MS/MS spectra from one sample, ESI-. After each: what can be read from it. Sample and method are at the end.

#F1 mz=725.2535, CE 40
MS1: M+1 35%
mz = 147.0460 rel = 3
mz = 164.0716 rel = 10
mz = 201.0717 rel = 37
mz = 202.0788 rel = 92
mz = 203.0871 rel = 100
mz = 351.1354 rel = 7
Ranked ion formulas (unconfirmed): C29H46N2O17P- (93% of fragment height). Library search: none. Elutes at 130 s.

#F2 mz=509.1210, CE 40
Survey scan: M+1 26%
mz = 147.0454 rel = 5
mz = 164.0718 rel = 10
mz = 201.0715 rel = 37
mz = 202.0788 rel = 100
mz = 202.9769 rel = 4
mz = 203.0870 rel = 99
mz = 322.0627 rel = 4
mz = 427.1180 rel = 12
No confident formula. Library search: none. Elutes at 130 s.

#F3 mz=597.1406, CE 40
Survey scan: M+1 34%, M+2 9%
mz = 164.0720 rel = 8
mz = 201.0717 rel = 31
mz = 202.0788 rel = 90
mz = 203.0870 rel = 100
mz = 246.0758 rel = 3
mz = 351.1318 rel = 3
No confident formula. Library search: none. Elutes at 131 s.

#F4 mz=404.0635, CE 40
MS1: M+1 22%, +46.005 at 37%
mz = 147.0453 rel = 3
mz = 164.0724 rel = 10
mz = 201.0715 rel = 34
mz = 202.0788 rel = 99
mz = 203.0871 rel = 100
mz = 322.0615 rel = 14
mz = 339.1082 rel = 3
Likely copper adduct ion: CuC12H23NO10-. Elutes at 132 s.

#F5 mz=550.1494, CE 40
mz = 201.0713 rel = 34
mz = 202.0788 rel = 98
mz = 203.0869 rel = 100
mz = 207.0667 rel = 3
No confident formula. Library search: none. Elutes at 133 s.

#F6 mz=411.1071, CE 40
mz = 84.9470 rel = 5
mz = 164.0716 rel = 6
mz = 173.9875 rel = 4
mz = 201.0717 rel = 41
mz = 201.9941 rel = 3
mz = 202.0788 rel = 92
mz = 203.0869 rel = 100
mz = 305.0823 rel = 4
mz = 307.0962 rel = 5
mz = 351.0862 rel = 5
Ranked ion formulas (unconfirmed): C16H20N4O7P- (95% of fragment height). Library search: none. Elutes at 134 s.

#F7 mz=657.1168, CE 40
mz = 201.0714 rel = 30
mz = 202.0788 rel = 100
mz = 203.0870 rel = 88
No confident formula. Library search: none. Elutes at 135 s.

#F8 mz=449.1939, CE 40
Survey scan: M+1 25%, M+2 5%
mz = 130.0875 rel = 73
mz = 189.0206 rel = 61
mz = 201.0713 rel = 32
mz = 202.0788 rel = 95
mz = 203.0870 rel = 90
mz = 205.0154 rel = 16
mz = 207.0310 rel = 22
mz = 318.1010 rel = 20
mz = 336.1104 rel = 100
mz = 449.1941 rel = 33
Low-mass fragments fit 130.0875 C6H12NO2-. No confident formula. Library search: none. Elutes at 135 s.

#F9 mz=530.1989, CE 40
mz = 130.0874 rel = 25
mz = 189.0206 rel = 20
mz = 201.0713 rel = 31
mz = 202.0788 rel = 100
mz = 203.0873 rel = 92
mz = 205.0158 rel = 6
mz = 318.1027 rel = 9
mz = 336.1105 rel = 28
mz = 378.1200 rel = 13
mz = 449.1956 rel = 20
Low-mass fragments fit 130.0874 C6H12NO2-. No confident formula. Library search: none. Elutes at 135 s.

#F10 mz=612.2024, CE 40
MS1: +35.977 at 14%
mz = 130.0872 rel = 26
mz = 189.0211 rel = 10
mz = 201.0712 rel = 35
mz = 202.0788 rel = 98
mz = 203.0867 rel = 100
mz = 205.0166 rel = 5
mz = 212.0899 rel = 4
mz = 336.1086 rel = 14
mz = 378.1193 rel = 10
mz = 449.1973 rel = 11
Low-mass fragments fit 130.0872 C6H12NO2-. No confident formula. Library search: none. Elutes at 135 s.

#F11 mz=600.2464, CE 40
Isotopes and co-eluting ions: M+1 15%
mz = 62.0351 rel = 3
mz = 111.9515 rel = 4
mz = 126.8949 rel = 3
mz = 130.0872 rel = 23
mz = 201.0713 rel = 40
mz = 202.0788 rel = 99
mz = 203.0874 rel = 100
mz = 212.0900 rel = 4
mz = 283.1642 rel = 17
Low-mass fragments fit 130.0872 C6H12NO2-. Ranked ion formulas (unconfirmed): C31H38NO11- (81% of fragment height). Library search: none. Elutes at 137 s.

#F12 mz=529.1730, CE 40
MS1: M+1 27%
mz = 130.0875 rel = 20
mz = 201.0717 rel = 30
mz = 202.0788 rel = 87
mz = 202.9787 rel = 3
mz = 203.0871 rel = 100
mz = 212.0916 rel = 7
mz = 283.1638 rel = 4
Ranked ion formulas (unconfirmed): C23H28F3N4O5S- (96% of fragment height); C28H25N4O7- (91% of fragment height). Top candidate: [M-H]- of C23H29F3N4O5S. Assuming C23H28F3N4O5S-: fragment formulas: 212.0916 C11H15FNS-, 130.0875 C6H12NO2-. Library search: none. Elutes at 138 s.

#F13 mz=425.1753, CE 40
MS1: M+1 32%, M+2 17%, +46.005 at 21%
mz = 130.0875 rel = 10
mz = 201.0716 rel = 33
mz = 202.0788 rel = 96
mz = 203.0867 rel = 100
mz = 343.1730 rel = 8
Low-mass fragments fit 130.0875 C6H12NO2-. Ranked ion formulas (unconfirmed): C20H29N2O6S- (86% of fragment height). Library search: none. Elutes at 139 s.

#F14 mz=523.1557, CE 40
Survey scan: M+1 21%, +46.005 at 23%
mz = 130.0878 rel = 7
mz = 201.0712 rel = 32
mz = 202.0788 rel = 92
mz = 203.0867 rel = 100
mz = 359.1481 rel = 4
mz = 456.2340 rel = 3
Low-mass fragments fit 130.0878 C6H12NO2-. Ranked ion formulas (unconfirmed): C23H27N2O12- (84% of fragment height). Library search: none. Elutes at 139 s.

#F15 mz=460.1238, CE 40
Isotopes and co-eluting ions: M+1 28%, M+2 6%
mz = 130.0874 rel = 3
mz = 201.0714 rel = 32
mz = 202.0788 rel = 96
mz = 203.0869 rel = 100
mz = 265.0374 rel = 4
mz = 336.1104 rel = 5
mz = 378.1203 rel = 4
Likely copper adduct ion: CuC16H31NO10-. Elutes at 140 s.

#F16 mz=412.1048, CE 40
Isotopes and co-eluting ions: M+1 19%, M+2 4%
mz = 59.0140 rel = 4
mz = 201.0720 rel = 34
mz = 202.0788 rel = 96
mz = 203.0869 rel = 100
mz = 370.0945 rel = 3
Ranked ion formulas (unconfirmed): C18H18F3N3O3P- (86% of fragment height). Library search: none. Elutes at 140 s.

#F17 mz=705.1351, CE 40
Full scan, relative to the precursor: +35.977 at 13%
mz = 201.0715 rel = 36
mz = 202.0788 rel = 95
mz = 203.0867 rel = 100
No confident formula. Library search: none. Elutes at 140 s.

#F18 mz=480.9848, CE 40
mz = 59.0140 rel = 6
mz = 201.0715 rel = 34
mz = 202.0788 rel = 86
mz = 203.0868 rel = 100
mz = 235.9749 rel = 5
Likely copper adduct ion: CuC16H17NO10Cl-. Elutes at 141 s.

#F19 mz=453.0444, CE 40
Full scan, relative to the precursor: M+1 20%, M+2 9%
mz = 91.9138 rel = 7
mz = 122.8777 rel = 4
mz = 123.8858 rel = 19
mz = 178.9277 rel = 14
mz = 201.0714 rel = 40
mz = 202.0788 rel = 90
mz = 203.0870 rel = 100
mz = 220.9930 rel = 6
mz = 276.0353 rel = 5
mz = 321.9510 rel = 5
Likely copper adduct ion: CuC14H23O11Na-. Elutes at 146 s.

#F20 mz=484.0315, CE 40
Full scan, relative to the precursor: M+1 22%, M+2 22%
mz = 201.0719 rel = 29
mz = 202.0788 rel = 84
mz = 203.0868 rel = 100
Likely copper adduct ion: CuC17H17N4O9-. Elutes at 146 s.

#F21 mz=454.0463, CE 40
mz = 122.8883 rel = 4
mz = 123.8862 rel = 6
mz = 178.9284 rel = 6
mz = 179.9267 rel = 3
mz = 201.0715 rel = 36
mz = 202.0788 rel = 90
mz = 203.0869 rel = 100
Ranked ion formulas (unconfirmed): C20H18Cl2NO7- (66% of fragment height). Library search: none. Elutes at 147 s.

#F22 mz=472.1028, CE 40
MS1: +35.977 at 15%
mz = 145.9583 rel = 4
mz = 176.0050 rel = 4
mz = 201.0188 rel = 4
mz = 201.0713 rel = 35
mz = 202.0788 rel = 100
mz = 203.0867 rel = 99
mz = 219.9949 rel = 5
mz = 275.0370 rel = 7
Ranked ion formulas (unconfirmed): C18H22N3O10S- (95% of fragment height). Top candidate: [M-H]- of C18H23N3O10S. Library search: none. Elutes at 147 s.

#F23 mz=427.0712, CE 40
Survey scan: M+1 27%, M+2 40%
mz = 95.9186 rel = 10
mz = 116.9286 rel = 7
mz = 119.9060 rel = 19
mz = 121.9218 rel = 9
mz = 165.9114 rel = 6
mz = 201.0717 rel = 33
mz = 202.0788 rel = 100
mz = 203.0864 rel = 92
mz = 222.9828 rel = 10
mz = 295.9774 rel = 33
Likely copper adduct ion: CuC15H25N2O6Cl-. Elutes at 148 s.

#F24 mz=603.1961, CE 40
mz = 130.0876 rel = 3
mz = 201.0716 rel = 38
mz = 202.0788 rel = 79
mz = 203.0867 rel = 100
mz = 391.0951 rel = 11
No confident formula. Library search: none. Elutes at 148 s.

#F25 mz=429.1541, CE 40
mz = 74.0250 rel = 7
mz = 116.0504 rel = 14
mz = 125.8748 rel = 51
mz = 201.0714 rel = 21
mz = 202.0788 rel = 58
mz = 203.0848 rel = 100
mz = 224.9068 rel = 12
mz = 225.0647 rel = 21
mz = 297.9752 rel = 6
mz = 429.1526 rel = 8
Low-mass fragments fit 116.0504 C8H6N-, 74.0250 C2H4NO2-. No confident formula. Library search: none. The spectrum may be mixed. Elutes at 148 s.

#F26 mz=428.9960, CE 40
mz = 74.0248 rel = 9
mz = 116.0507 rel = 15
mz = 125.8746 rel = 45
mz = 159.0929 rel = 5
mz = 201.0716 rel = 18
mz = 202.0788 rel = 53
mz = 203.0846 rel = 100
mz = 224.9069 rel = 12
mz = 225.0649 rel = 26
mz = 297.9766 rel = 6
Low-mass fragments fit 116.0507 C8H6N-, 74.0248 C2H4NO2-. No confident formula. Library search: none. The spectrum may be mixed. Elutes at 149 s.

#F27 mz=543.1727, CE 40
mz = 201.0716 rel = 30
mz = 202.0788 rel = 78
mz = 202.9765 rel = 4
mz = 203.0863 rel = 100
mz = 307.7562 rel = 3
No confident formula. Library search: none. The spectrum may be mixed. Elutes at 150 s.

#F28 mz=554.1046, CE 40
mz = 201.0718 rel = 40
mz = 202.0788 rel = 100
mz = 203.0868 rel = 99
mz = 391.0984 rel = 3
No confident formula. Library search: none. Elutes at 151 s.

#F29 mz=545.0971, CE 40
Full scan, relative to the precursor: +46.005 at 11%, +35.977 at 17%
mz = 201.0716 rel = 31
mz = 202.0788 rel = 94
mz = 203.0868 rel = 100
No confident formula. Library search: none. Elutes at 151 s.

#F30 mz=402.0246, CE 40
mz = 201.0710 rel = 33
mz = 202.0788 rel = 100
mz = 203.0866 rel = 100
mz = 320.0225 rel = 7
Ranked ion formulas (unconfirmed): C21H13BrN3O- (86% of fragment height); C18H14BrFN3O2- (100% of fragment height). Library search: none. Elutes at 151 s.

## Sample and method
Acquired on: Thermo Orbitrap Exploris 120
This injection: run type: pooled QC; material: Colon; chromatography: HILIC; Atlantis Premier BEH Z-HILIC Column (2.1 × 100 mm, 1.7 μm)
Data set: Metabolic Flux Analysis of Glycolysis and the Pentose Phosphate Pathway Using U-¹³C-Glucose Stable Isotope Tracing in WT type and TIGAR-knockout HIEC-6 cells
Accession: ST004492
